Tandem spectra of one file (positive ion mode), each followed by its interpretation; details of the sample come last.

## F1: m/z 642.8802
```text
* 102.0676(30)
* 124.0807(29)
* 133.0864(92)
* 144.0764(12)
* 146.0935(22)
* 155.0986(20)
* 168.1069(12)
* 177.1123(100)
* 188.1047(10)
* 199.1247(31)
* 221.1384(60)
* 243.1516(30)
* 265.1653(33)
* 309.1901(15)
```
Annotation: By mass alone: 133.0864 C6H13O3+. Possible markers: 133.0864 (polyethylene glycol unit). Retention time: 4.6 min.

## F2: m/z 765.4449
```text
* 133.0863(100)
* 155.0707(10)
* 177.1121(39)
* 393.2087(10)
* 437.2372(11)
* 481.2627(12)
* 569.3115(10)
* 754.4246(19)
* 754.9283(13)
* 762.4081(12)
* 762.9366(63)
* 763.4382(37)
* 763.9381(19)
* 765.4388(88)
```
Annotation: By mass alone: 155.0707 C8H11O3+, 133.0863 C6H13O3+. Possible markers: 133.0863 (polyethylene glycol unit). Retention time: 4.2 min.

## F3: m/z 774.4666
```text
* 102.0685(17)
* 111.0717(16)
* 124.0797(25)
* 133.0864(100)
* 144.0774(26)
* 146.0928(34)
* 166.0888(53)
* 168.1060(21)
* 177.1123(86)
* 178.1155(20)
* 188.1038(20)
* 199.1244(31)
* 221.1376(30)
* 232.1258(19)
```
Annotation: By mass alone: 133.0864 C6H13O3+. Possible markers: 133.0864 (polyethylene glycol unit). Retention time: 4.5 min.

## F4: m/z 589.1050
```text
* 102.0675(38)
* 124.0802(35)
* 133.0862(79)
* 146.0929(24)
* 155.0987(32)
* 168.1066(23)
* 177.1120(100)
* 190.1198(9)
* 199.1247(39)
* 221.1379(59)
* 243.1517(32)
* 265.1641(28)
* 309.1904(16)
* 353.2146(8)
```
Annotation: By mass alone: 133.0862 C6H13O3+. Possible markers: 133.0862 (polyethylene glycol unit). Retention time: 4.6 min.

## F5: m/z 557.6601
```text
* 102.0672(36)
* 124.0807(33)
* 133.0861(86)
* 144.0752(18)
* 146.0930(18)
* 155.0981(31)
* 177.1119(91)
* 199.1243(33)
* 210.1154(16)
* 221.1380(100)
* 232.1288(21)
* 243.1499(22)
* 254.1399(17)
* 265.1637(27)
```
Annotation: By mass alone: 133.0861 C6H13O3+. Possible markers: 133.0861 (polyethylene glycol unit). Retention time: 4.4 min.

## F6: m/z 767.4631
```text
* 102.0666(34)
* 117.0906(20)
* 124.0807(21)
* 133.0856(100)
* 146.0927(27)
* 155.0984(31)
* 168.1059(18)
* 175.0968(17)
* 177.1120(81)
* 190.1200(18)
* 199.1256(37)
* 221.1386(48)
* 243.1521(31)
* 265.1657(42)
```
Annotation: [M+H]+ of C34H70O18; best candidate, uncertain: HO-PEG17-OH, OCCOCCOCCOCCOCCOCCOCCOCCOCCOCCOCCOCCOCCOCCOCCOCCOCCO. Class: Organooxygen compounds. (p = 0.67). Retention time: 4.8 min.
Ranked candidates for C34H70O18 [M+H]+: HO-PEG17-OH, OCCOCCOCCOCCOCCOCCOCCOCCOCCOCCOCCOCCOCCOCCOCCOCCOCCO (67%); other (33%)
Assigned peaks: m/z 117.0906 C6H13O2+; m/z 133.0856 C6H13O3+; m/z 175.0968 C8H15O4+; m/z 177.1120 C8H17O4+; m/z 221.1386 C10H21O5+; m/z 265.1657 C12H25O6+

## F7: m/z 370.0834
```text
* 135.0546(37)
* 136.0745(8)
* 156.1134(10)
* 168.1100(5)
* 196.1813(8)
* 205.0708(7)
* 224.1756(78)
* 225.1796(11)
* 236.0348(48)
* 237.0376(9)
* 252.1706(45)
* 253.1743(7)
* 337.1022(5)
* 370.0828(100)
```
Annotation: Ion formula C16H15F3N3O2S+; adduct and structure open. Retention time: 4.0 min.

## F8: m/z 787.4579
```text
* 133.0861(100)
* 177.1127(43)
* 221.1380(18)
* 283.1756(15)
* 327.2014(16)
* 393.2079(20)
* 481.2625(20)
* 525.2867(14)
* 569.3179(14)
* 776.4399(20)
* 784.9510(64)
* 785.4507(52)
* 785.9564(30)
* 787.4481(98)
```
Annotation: By mass alone: 133.0861 C6H13O3+. Possible markers: 133.0861 (polyethylene glycol unit). Retention time: 4.2 min.

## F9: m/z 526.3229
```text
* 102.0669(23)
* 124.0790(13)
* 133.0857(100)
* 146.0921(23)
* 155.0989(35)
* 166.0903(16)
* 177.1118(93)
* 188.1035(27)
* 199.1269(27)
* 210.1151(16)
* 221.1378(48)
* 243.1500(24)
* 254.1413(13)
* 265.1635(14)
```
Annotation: Unassigned. Retention time: 4.3 min.

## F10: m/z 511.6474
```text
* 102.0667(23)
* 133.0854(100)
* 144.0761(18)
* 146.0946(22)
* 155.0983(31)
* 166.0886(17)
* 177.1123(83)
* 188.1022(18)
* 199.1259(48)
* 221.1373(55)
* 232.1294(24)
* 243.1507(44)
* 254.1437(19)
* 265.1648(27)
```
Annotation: By mass alone: 144.0761 C5H10N3O2+. Retention time: 4.3 min.

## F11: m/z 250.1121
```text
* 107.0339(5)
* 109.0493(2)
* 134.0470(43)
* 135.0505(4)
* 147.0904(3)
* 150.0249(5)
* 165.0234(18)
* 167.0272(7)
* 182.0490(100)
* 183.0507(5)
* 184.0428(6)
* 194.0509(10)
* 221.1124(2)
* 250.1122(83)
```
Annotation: Losses from the precursor: C5H8 to 182.0490. Retention time: 4.6 min.

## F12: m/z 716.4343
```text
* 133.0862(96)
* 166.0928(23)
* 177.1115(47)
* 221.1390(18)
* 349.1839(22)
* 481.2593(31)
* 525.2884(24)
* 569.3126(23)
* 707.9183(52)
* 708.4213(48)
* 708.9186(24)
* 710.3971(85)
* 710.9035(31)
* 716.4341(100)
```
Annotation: By mass alone: 133.0862 C6H13O3+. Possible markers: 133.0862 (polyethylene glycol unit). Retention time: 4.1 min.

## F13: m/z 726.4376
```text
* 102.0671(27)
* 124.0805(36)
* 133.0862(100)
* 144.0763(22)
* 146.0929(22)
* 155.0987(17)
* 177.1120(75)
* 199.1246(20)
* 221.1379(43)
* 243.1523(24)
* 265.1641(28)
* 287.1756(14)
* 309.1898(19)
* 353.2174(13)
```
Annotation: By mass alone: 144.0763 C5H10N3O2+, 133.0862 C6H13O3+. Possible markers: 133.0862 (polyethylene glycol unit). Retention time: 4.5 min.

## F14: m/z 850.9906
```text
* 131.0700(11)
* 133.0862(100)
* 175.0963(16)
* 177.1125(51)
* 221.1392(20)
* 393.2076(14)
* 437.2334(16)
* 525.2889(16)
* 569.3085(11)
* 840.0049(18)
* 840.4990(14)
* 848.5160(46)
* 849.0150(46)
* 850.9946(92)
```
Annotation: By mass alone: 133.0862 C6H13O3+. Possible markers: 133.0862 (polyethylene glycol unit). Retention time: 4.2 min.

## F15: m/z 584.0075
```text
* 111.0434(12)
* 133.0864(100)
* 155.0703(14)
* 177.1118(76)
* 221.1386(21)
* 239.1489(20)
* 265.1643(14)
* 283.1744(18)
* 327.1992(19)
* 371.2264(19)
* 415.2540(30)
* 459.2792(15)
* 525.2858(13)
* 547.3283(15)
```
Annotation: By mass alone: 155.0703 C8H11O3+, 133.0864 C6H13O3+. Possible markers: 133.0864 (polyethylene glycol unit). Retention time: 4.2 min.

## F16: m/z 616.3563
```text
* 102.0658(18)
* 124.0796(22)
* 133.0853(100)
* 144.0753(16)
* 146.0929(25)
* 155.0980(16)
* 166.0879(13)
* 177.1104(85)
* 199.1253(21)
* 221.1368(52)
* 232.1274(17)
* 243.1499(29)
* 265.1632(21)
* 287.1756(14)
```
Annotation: By mass alone: 102.0658 C3H8N3O+. Retention time: 4.4 min.

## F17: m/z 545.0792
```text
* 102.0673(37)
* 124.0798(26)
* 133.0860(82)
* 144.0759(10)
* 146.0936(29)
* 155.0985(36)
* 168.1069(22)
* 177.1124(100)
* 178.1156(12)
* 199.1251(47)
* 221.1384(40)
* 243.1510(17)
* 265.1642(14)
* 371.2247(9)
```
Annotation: By mass alone: 144.0759 C5H10N3O2+, 133.0860 C6H13O3+. Possible markers: 133.0860 (polyethylene glycol unit). Retention time: 4.5 min.

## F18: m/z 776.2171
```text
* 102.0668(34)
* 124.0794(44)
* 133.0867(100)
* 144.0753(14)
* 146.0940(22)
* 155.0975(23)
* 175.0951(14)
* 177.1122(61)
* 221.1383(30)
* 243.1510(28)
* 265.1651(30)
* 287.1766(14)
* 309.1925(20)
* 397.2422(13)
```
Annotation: By mass alone: 133.0867 C6H13O3+. Possible markers: 133.0867 (polyethylene glycol unit). Retention time: 4.7 min.

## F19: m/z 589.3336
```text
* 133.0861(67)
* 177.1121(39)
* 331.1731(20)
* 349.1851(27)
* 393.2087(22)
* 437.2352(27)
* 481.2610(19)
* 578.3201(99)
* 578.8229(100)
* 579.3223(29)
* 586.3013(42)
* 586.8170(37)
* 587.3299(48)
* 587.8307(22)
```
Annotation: By mass alone: 133.0861 C6H13O3+. Possible markers: 133.0861 (polyethylene glycol unit). Retention time: 4.0 min.

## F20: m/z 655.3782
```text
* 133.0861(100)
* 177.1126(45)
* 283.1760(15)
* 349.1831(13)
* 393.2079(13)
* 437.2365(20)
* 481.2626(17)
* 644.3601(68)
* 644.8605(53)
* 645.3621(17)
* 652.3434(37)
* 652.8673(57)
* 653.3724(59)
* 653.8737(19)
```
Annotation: By mass alone: 133.0861 C6H13O3+. Possible markers: 133.0861 (polyethylene glycol unit). Retention time: 4.0 min.

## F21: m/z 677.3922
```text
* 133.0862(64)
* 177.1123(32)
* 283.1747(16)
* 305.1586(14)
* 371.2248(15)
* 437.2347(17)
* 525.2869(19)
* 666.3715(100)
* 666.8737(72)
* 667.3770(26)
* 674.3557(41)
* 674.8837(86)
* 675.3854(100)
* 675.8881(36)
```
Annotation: By mass alone: 133.0862 C6H13O3+. Possible markers: 133.0862 (polyethylene glycol unit). Retention time: 4.0 min.

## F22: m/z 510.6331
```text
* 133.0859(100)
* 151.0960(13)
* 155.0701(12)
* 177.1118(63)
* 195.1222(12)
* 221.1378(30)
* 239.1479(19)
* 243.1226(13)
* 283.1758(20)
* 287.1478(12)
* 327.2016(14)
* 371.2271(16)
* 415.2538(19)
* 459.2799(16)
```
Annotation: No confident match or formula. Retention time: 4.2 min.

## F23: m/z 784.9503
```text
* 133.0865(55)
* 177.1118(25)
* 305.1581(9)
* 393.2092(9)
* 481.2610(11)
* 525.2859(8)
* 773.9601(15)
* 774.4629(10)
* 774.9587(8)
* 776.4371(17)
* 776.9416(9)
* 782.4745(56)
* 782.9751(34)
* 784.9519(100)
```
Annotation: By mass alone: 133.0865 C6H13O3+. Possible markers: 133.0865 (polyethylene glycol unit). Retention time: 4.1 min.

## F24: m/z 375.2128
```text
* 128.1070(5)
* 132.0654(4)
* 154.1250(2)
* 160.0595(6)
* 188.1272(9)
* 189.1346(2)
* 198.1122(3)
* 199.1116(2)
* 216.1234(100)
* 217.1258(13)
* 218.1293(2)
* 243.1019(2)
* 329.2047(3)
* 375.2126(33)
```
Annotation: Formula candidates: C17H31N2O7+ (score 0.82, explains 73%). The first would be C17H30N2O7 as [M+H]+. If C17H31N2O7+: assigned ions: 216.1234 C10H18NO4+, 188.1272 C9H18NO3+, 160.0595 C6H10NO4+, 132.0654 C5H10NO3+, 128.1070 C7H14NO+. Retention time: 4.3 min.

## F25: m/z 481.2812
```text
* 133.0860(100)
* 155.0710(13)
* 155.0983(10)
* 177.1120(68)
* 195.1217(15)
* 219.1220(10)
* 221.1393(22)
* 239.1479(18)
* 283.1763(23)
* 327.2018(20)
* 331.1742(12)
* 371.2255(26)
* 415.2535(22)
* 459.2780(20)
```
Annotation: By mass alone: 155.0710 C8H11O3+, 133.0860 C6H13O3+. Possible markers: 133.0860 (polyethylene glycol unit). Retention time: 4.1 min.

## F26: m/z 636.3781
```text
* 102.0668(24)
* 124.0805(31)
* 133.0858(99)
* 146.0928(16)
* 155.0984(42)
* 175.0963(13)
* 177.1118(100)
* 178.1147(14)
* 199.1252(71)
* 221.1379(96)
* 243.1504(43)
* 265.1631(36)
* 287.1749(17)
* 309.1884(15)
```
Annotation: Unassigned. Retention time: 4.4 min.

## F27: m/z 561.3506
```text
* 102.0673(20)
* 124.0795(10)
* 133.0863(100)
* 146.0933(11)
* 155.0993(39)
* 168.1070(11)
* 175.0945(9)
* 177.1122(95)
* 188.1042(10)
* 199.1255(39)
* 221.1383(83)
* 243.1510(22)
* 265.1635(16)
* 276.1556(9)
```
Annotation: By mass alone: 133.0863 C6H13O3+. Possible markers: 133.0863 (polyethylene glycol unit). Retention time: 4.4 min.

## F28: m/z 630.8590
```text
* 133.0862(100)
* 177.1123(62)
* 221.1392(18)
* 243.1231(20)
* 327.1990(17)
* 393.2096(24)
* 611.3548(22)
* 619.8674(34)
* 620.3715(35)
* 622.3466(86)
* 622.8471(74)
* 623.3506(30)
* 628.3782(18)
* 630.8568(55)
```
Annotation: By mass alone: 133.0862 C6H13O3+. Possible markers: 133.0862 (polyethylene glycol unit). Retention time: 4.0 min.

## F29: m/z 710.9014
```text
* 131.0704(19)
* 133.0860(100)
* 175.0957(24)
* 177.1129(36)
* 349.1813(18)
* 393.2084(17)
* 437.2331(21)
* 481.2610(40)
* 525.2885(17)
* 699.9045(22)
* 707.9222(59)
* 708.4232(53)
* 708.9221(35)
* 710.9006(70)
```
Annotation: By mass alone: 133.0860 C6H13O3+, 131.0704 C6H11O3+. Possible markers: 133.0860 (polyethylene glycol unit). Retention time: 4.1 min.

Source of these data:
Source: Homo sapiens
Instrument: maXis
Study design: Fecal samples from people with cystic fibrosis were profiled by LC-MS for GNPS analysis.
Clinical group: cystic fibrosis
Material: feces
Project: CF Fecal study
MassIVE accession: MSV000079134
